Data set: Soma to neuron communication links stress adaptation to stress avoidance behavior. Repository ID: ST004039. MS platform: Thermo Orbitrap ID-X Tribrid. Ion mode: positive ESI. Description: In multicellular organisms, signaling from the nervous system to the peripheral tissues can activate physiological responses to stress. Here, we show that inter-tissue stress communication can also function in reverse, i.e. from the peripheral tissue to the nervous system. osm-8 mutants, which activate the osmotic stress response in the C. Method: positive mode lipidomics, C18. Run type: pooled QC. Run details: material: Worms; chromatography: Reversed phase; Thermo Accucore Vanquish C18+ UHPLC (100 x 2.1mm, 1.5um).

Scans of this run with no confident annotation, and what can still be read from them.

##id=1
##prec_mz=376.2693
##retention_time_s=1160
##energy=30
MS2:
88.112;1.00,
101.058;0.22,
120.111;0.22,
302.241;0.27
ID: Ion formula probably C19H38NO6+. Estimated probability 0.62. The spectrum may be mixed.
Peaks:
- 88.112 = C5H14N+

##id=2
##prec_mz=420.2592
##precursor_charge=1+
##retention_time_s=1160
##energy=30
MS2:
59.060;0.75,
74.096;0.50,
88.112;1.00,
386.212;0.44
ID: Ion formula probably C20H38NO8+. A better scan would help confirm this. Estimated probability 0.88.
Peaks:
- 74.096 = C4H12N+
- 88.112 = C5H14N+

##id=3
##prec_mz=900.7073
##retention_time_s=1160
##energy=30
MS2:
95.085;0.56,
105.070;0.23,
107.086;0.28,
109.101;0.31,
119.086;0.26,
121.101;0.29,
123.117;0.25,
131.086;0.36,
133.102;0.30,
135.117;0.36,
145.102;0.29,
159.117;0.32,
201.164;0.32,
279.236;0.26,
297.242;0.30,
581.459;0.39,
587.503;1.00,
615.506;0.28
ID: Ion formula probably C58H94NO6+. Estimated probability 0.82. The spectrum may be mixed.
Peaks:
- 95.085 = C7H11+
- 105.070 = C8H9+
- 107.086 = C8H11+
- 109.101 = C8H13+
- 119.086 = C9H11+
- 121.101 = C9H13+
- 123.117 = C9H15+
- 131.086 = C10H11+
- 133.102 = C10H13+
- 135.117 = C10H15+
- 145.102 = C11H13+
- 159.117 = C12H15+
- 201.164 = C15H21+
- 297.242 = C18H33O3+
- 581.459 = C41H59NO+•
- 587.503 = C38H67O4+

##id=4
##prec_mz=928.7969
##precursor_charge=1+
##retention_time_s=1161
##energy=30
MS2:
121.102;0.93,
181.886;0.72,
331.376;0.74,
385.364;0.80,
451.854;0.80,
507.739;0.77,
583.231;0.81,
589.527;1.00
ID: The ion is C58H106NO7+. A better scan would help confirm this. Some main peaks are unassigned, so the spectrum may be mixed.

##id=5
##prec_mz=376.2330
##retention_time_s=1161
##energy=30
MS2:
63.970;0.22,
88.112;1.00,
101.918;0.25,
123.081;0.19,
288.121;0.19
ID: Ion formula probably C18H34NO7+. A better scan would help confirm this. Estimated probability 0.85.
Peaks:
- 88.112 = C5H14N+
- 288.121 = C13H20O7+•

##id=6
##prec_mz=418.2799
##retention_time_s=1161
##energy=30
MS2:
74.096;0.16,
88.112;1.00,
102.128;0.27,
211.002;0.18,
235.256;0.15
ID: Ion formula probably C21H40NO7+. A better scan would help confirm this. Estimated probability 0.83.
Peaks:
- 74.096 = C4H12N+
- 88.112 = C5H14N+
- 102.128 = C6H16N+

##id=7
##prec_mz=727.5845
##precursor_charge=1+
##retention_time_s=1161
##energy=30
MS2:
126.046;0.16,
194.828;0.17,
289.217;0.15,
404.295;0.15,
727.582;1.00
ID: The ion is C44H80NaO6+. This ion alone may not settle the call.

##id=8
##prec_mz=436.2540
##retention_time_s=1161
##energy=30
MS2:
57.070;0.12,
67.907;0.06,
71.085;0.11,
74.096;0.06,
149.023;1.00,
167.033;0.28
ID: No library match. No confident formula. By mass alone: 74.096 C4H12N+, 71.085 C5H11+, 57.070 C4H9+. The spectrum may be mixed.

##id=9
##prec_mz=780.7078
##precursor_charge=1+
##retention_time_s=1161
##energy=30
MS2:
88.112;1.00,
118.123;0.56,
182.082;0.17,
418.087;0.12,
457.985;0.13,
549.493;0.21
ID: Ion formula probably C48H94NO6+. Estimated probability 0.87.
Peaks:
- 182.082 = C9H12NO3+

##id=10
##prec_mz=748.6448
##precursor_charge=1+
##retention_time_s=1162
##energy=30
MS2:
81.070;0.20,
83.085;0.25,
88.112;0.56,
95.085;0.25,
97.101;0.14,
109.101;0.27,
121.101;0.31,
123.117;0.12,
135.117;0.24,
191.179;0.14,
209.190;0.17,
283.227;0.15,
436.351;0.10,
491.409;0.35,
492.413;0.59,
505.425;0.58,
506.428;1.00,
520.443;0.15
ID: The ion is C46H86NO6+. Estimated probability 1.00.
Peaks:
- 81.070 = C6H9+
- 83.085 = C6H11+
- 95.085 = C7H11+
- 97.101 = C7H13+
- 109.101 = C8H13+
- 121.101 = C9H13+
- 123.117 = C9H15+
- 135.117 = C10H15+
- 191.179 = C14H23+
- 209.190 = C14H25O+
- 283.227 = C17H31O3+
- 491.409 = C31H55O4+
- 505.425 = C32H57O4+

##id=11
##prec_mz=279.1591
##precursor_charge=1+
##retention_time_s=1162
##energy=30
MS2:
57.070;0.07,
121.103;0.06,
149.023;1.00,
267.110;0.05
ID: Likely formula C16H22O4 ([M+H]+, ion C16H23O4+). Class: Benzene and substituted derivatives. Estimated probability 0.74.
Peaks:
- 57.070 = C4H9+
- 149.023 = C8H5O3+
Ranked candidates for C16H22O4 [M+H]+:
- Dibutyl phthalate, CCCCOC(=O)c1ccccc1C(=O)OCCCC, p=0.32
- Diisobutyl phthalate, CC(C)COC(=O)c1ccccc1C(=O)OCC(C)C, p=0.08
- Octyl hydrogen phthalate, CCCCCCCCOC(=O)c1ccccc1C(=O)O, p=0.03
- something else, p=0.57

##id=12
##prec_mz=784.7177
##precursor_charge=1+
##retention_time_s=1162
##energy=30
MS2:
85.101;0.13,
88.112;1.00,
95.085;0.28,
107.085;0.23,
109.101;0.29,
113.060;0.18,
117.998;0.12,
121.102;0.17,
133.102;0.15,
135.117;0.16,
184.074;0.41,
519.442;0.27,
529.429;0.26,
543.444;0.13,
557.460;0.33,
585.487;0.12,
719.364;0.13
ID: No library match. No confident formula. By mass alone: 109.101 C8H13+, 107.085 C8H11+, 95.085 C7H11+, 88.112 C5H14N+, 85.101 C6H13+.

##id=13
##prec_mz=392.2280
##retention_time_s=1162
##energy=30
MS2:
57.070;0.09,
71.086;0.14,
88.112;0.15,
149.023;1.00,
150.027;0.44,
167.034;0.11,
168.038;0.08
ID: Ion formula probably C18H34NO8+. This ion alone may not settle the call. Estimated probability 0.65. The spectrum may be mixed.
Peaks:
- 57.070 = C4H9+
- 71.086 = C5H11+
- 88.112 = C5H14N+
- 149.023 = C8H5O3+
- 167.034 = C8H7O4+

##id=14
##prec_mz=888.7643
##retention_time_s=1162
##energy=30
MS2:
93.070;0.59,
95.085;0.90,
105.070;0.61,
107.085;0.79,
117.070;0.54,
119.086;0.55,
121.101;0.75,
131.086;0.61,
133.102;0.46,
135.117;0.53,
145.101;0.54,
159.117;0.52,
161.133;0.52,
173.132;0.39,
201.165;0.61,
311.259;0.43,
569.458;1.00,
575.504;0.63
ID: Ion formula probably C55H102NO7+. Class: Glycerolipids. Estimated probability 0.88. The spectrum may be mixed.
Peaks:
- 93.070 = C7H9+
- 95.085 = C7H11+
- 105.070 = C8H9+
- 107.085 = C8H11+
- 117.070 = C9H9+
- 119.086 = C9H11+
- 121.101 = C9H13+
- 131.086 = C10H11+
- 133.102 = C10H13+
- 135.117 = C10H15+
- 145.101 = C11H13+
- 159.117 = C12H15+
- 161.133 = C12H17+
- 173.132 = C13H17+
- 575.504 = C37H67O4+

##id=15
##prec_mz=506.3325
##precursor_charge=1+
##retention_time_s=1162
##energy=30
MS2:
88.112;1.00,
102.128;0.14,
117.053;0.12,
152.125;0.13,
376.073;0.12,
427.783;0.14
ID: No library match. No confident formula. By mass alone: 102.128 C6H16N+, 88.112 C5H14N+.
